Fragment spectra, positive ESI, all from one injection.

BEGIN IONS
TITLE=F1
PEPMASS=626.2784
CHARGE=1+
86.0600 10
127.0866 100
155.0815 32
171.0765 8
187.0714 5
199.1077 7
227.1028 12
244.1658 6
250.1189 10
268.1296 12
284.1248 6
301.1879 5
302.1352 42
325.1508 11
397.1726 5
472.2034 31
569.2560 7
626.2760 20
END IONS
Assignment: C26H40N7O11+; most likely C26H39N7O11 as [M+H]+. No structure assigned. Likely class: Polypeptides. Observed at 1.5 min.
Peak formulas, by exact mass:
86.0600: C4H8NO+
171.0765: C7H11N2O3+
187.0714: C7H11N2O4+
199.1077: C9H15N2O3+
227.1028: C10H15N2O4+
244.1658: C11H22N3O3+
250.1189: C12H16N3O3+
301.1879: C13H25N4O4+
397.1726: C17H25N4O7+
472.2034: C19H30N5O9+ (loss of C7H10N2O2)
569.2560: C24H37N6O10+ (loss of C2H3NO)
626.2760: precursor

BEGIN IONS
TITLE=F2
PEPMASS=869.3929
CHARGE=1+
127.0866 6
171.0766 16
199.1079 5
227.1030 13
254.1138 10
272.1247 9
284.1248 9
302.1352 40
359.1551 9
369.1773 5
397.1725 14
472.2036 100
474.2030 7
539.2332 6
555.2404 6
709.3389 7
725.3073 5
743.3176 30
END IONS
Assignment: Small ions: 171.0766 C7H11N2O3+. Observed at 1.5 min.

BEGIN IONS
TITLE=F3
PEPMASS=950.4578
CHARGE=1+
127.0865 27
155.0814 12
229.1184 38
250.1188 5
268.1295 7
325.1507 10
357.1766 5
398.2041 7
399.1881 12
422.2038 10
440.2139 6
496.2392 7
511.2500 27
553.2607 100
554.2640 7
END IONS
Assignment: No confident match or formula. Observed at 1.5 min.

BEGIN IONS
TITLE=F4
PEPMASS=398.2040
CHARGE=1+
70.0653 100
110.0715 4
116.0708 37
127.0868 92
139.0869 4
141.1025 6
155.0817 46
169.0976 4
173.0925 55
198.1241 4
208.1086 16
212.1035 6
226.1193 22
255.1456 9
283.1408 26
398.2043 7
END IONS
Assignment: [M+H]+ of C17H27N5O6; probably CC(NC(=O)C1CCCN1C(=O)CN)C(=O)NCC(=O)N1CCCC1C(=O)O or a near isomer. Likely class: Polypeptides. Observed at 1.5 min.
Peak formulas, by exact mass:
70.0653: C4H8N+
110.0715: C5H8N3+
116.0708: C5H10NO2+
139.0869: C7H11N2O+
141.1025: C7H13N2O+
169.0976: C8H13N2O2+
173.0925: C7H13N2O3+
198.1241: C9H16N3O2+
208.1086: C10H14N3O2+ (loss of C7H14N2O4)
212.1035: C9H14N3O3+ (loss of C8H14N2O3)
226.1193: C10H16N3O3+ (loss of C7H12N2O3)
255.1456: C11H19N4O3+ (loss of C6H9NO3)
283.1408: C12H19N4O4+ (loss of C5H9NO2)
398.2043: precursor
Chance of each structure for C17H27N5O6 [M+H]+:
CC(NC(=O)C1CCCN1C(=O)CN)C(=O)NCC(=O)N1CCCC1C(=O)O, p=0.79
none of these, p=0.21

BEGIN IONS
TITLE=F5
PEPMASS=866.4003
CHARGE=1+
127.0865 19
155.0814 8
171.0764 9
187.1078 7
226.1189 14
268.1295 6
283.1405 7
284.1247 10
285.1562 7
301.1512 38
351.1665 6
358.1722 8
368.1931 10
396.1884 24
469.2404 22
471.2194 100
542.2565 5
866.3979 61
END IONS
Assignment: Small ions: 171.0764 C7H11N2O3+. Observed at 1.5 min.

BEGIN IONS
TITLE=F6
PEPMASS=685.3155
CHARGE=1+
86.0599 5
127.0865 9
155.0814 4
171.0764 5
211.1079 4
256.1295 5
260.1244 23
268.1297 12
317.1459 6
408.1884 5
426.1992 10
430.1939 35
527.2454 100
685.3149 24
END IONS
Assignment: Ion formula probably C28H45N8O12+. Observed at 1.5 min.
Peak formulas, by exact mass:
86.0599: C4H8NO+
171.0764: C7H11N2O3+
211.1079: C10H15N2O3+
256.1295: C11H18N3O4+
260.1244: C10H18N3O5+
426.1992: C18H28N5O7+
527.2454: C22H35N6O9+ (loss of C6H10N2O3)
685.3149: precursor

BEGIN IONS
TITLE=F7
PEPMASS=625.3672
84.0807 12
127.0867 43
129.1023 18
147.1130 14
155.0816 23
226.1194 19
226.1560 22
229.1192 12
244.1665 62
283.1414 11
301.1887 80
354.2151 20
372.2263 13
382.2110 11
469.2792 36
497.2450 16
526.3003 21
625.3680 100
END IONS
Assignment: Small ions: 147.1130 C6H15N2O2+, 129.1023 C6H13N2O+, 84.0807 C5H10N+. Observed at 1.5 min.

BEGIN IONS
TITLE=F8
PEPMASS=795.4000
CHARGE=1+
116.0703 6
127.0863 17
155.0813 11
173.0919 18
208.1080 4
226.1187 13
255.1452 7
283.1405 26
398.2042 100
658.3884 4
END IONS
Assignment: [2M+H]+ of C17H27N5O6; a weak lead is CC(NC(=O)C1CCCN1C(=O)CN)C(=O)NCC(=O)N1CCCC1C(=O)O or something close to it. Likely class: Polypeptides. This ion alone may not settle the call. Observed at 1.5 min.
Peak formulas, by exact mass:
116.0703: C5H10NO2+
173.0919: C7H13N2O3+
208.1080: C10H14N3O2+
226.1187: C10H16N3O3+
255.1452: C11H19N4O3+
658.3884: C28H52N9O9+ (loss of C6H3NO3)

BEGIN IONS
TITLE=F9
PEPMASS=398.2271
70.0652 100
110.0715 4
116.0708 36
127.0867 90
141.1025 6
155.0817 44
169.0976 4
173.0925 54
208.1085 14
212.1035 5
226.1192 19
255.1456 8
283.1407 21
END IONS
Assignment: Small ions: 173.0925 C7H13N2O3+, 141.1025 C7H13N2O+, 116.0708 C5H10NO2+, 70.0652 C4H8N+. Observed at 1.5 min.

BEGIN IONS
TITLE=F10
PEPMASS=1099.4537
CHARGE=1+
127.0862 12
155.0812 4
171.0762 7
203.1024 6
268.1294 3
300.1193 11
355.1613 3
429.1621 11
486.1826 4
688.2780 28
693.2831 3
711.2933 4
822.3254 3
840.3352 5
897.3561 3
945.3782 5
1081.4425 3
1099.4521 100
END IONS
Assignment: Mass differences fit H2O to 1081.4425. Small ions: 171.0762 C7H11N2O3+. Observed at 1.5 min.

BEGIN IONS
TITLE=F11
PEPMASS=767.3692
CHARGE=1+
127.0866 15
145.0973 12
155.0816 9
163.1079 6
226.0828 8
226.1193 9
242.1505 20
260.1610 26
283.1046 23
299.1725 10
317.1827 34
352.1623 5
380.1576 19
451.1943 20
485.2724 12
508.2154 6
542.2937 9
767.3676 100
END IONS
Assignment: Small ions: 163.1079 C6H15N2O3+, 145.0973 C6H13N2O2+. Observed at 1.5 min.

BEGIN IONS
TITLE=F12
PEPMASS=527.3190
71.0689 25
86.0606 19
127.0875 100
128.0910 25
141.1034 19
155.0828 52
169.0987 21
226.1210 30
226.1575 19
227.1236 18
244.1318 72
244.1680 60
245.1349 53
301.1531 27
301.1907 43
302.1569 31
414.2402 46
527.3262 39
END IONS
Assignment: Ion formula probably C24H43N6O7+. The call may need more than this one scan. Observed at 1.5 min.
Peak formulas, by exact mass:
86.0606: C4H8NO+
227.1236: C7H19N2O6+
244.1318: C13H16N4O+•
245.1349: C8H17N6O3+
301.1531: C14H23NO6+•
301.1907: C18H25N2O2+
414.2402: C23H32N3O4+ (loss of CH11N3O3)

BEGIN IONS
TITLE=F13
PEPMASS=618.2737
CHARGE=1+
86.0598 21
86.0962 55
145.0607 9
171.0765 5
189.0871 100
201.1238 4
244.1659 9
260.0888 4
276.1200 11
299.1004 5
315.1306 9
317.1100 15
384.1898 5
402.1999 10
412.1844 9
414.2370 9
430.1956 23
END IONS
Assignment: C24H40N7O12+; most likely C24H39N7O12 as [M+H]+. No structure assigned. A better scan would help confirm this. Observed at 1.5 min.
Peak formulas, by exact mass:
86.0598: C4H8NO+
86.0962: C5H12N+
145.0607: C5H9N2O3+
171.0765: C7H11N2O3+
189.0871: C7H13N2O4+
201.1238: C9H17N2O3+
244.1659: C11H22N3O3+
315.1306: C12H19N4O6+
317.1100: C11H17N4O7+
430.1956: C19H30N2O9+•

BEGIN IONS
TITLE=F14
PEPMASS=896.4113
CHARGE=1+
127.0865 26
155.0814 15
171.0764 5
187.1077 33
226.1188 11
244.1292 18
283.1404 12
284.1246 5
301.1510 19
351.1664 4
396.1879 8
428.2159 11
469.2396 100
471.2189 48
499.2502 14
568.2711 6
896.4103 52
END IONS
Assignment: No annotation. Observed at 1.5 min.

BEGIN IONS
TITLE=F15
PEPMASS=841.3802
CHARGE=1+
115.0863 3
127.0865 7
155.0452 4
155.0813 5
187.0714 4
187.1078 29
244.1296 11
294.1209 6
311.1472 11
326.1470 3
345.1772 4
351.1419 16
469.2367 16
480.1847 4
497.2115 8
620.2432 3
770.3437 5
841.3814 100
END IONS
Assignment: Small ions: 155.0452 C6H7N2O3+, 115.0863 C5H11N2O+. Observed at 1.6 min.

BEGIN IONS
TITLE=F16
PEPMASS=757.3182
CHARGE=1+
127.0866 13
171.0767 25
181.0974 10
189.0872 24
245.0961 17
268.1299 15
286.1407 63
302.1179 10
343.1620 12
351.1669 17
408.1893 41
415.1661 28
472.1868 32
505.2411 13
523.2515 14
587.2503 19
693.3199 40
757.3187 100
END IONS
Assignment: Small ions: 171.0767 C7H11N2O3+. Observed at 1.6 min.

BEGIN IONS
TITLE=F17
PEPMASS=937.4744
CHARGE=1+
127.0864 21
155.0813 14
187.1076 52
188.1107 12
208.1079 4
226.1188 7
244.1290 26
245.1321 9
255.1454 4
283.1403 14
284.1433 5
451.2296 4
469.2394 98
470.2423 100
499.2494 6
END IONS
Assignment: [2M+H]+ of C20H32N6O7; a weak lead is CC(NC(=O)C1CCCN1C(=O)CNC(=O)C(C)NC(=O)C1CCCN1C(=O)CN)C(=O)O or something close to it. Likely class: Polypeptides. This ion alone may not settle the call. Observed at 1.6 min.
Peak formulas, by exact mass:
187.1076: C8H15N2O3+
208.1079: C10H14N3O2+
226.1188: C10H16N3O3+
244.1290: C10H18N3O4+
255.1454: C11H19N4O3+
283.1403: C12H19N4O4+

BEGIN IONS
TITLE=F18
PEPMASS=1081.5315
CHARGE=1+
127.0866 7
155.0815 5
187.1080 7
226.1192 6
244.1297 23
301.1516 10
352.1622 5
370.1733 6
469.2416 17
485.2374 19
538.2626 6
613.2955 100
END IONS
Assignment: Not annotated. Observed at 1.6 min.

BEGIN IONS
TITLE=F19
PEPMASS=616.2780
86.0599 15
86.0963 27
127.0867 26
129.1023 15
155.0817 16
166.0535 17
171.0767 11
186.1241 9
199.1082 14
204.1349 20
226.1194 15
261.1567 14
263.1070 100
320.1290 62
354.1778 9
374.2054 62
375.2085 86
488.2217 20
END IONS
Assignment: Small ions: 171.0767 C7H11N2O3+, 129.1023 C6H13N2O+, 86.0963 C5H12N+, 86.0599 C4H8NO+. Observed at 1.6 min.

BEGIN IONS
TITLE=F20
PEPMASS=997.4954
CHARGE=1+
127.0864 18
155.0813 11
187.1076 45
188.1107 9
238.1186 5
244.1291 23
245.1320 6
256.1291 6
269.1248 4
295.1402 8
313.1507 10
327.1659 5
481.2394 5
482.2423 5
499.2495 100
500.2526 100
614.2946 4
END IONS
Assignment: C42H69N12O16+; most likely C21H34N6O8 as [2M+H]+. No structure assigned. Likely class: Polypeptides. This ion alone may not settle the call. Observed at 1.6 min.
Peak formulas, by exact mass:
187.1076: C8H15N2O3+
238.1186: C11H16N3O3+
244.1291: C10H18N3O4+
256.1291: C11H18N3O4+

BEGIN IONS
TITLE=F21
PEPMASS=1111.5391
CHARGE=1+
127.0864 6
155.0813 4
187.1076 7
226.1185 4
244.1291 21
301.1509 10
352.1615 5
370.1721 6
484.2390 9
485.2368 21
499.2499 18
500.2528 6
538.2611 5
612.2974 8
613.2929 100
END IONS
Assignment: C46H75N14O18+; most likely C23H37N7O9 as [2M+H]+. No structure assigned. Likely class: Polypeptides. This ion alone may not settle the call. Observed at 1.6 min.
Peak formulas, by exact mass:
187.1076: C8H15N2O3+
226.1185: C10H16N3O3+
244.1291: C10H18N3O4+

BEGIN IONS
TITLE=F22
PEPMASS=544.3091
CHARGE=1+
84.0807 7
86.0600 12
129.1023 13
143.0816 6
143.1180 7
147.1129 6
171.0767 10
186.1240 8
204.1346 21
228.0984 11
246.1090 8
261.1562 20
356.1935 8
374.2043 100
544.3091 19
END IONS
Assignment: Ion formula probably C23H42N7O8+. Observed at 1.6 min.
Peak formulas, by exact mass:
84.0807: C5H10N+
86.0600: C4H8NO+
129.1023: C6H13N2O+
143.0816: C6H11N2O2+
143.1180: C7H15N2O+
147.1129: C6H15N2O2+
171.0767: C7H11N2O3+
186.1240: C8H16N3O2+
204.1346: C8H18N3O3+
228.0984: C9H14N3O4+
261.1562: C10H21N4O4+
356.1935: C15H26N5O5+ (loss of C8H16N2O3)
374.2043: C15H28N5O6+ (loss of C8H14N2O2)
544.3091: precursor

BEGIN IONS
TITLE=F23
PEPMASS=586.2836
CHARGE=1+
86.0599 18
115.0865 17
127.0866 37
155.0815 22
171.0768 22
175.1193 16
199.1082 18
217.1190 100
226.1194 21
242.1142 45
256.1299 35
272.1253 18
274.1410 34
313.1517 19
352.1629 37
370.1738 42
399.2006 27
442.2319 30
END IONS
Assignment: Ion formula probably C24H40N7O10+. A better scan would help confirm this. Observed at 1.6 min.
Peak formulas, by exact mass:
86.0599: C4H8NO+
115.0865: C5H11N2O+
171.0768: C7H11N2O3+
175.1193: C6H15N4O2+
199.1082: C9H15N2O3+
226.1194: C10H16N3O3+
313.1517: C13H21N4O5+

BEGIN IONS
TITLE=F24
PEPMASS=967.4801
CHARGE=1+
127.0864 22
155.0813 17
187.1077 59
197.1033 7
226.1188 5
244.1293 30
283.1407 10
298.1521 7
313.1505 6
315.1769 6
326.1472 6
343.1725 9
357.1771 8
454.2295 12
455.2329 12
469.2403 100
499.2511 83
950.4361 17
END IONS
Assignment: Not annotated. Observed at 1.6 min.

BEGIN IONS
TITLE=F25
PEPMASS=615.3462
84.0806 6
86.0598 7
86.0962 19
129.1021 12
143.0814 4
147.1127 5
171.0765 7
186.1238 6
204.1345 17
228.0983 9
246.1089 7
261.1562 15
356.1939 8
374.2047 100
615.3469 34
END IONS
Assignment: Small ions: 171.0765 C7H11N2O3+, 129.1021 C6H13N2O+, 86.0962 C5H12N+, 86.0598 C4H8NO+, 84.0806 C5H10N+. Observed at 1.6 min.

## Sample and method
Organism or sample type: Burkholderia
MS platform: Orbitrap ID-X
Extract: XAD resin
Method: Orbitrap ID-X LC-MS/MS
Medium: 2S4G
Title: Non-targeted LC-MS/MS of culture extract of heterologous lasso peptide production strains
